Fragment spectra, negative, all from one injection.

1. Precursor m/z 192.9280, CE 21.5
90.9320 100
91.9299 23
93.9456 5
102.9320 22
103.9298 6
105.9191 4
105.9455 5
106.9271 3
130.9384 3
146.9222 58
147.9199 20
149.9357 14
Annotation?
Reads as inorganic or metal-containing ion. Estimated probability 0.80. Eluted at 0.7 min.

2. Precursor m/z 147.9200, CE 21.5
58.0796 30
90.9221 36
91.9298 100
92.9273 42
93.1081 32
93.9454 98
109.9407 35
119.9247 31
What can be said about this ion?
Reads as inorganic or metal-containing ion. Estimated probability 0.80. Eluted at 0.6 min.

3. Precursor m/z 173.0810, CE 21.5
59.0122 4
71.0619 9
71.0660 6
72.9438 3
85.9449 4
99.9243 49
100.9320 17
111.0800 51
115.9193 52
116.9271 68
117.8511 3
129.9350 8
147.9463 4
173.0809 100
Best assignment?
Reads as inorganic or metal-containing ion. Estimated probability 0.80. Eluted at 0.7 min.

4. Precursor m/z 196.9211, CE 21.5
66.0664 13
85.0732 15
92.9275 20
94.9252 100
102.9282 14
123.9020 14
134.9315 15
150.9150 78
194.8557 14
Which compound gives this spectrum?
Reads as inorganic or metal-containing ion. A better scan would help confirm this. Estimated probability 0.78. Eluted at 0.6 min.

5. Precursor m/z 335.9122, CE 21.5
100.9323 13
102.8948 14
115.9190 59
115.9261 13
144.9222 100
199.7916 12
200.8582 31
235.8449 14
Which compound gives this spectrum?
Reads as inorganic or metal-containing ion. Estimated probability 0.80. Eluted at 0.6 min.

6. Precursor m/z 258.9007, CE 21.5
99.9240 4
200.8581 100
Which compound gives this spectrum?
Reads as inorganic or metal-containing ion. A better scan would help confirm this. Estimated probability 0.78. Eluted at 0.8 min.

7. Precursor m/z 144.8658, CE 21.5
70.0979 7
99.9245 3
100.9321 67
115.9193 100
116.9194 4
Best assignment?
Reads as inorganic or metal-containing ion. Estimated probability 0.80. The spectrum may be mixed. Eluted at 0.7 min.

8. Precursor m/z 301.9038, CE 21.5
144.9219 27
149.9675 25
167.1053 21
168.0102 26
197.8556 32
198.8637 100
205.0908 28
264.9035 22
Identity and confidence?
Reads as inorganic or metal-containing ion. Estimated probability 0.65. Eluted at 0.7 min.

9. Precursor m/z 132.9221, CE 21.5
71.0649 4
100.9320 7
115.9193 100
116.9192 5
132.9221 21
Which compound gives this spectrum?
Reads as inorganic or metal-containing ion. A better scan would help confirm this. Estimated probability 0.77. Eluted at 0.7 min.

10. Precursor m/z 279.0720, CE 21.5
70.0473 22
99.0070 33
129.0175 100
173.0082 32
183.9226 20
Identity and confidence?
Ion formula C10H15O9-; adduct and structure open. A better scan would help confirm this. Much of the strong signal is not assigned to this ion. Eluted at 0.7 min.

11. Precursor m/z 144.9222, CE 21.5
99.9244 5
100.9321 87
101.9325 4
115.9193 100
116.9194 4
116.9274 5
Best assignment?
Reads as inorganic or metal-containing ion. Estimated probability 0.80. Eluted at 0.7 min.

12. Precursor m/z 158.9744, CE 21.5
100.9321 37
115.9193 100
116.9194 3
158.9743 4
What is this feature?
Reads as inorganic or metal-containing ion. Estimated probability 0.80. Eluted at 0.7 min.

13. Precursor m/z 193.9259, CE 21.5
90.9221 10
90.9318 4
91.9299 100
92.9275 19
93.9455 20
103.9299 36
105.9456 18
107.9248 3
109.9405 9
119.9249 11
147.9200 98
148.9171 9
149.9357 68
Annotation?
Reads as inorganic or metal-containing ion. Estimated probability 0.80. Eluted at 0.7 min.

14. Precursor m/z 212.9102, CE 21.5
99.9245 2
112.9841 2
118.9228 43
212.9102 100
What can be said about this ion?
Reads as inorganic or metal-containing ion. Estimated probability 0.80. Eluted at 0.7 min.

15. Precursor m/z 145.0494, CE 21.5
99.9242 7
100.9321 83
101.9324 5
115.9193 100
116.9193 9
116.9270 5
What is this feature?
Reads as inorganic or metal-containing ion. Estimated probability 0.80. The spectrum may be mixed. Eluted at 0.6 min.

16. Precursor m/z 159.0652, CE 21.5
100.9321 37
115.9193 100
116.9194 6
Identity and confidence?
Reads as inorganic or metal-containing ion. Estimated probability 0.80. The spectrum may be mixed. Eluted at 0.7 min.

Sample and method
Sample origin: Solanum lycopersicum
Mass spectrometer: Thermo Q Exactive Plus Orbitrap
Preparation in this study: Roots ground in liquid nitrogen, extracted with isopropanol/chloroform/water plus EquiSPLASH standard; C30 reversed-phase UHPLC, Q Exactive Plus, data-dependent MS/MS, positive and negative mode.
Strain: Moneymaker
Method: C30 reversed phase, negative mode
Treatment: hypoxia (48 h waterlogging)
Material: roots
Extract: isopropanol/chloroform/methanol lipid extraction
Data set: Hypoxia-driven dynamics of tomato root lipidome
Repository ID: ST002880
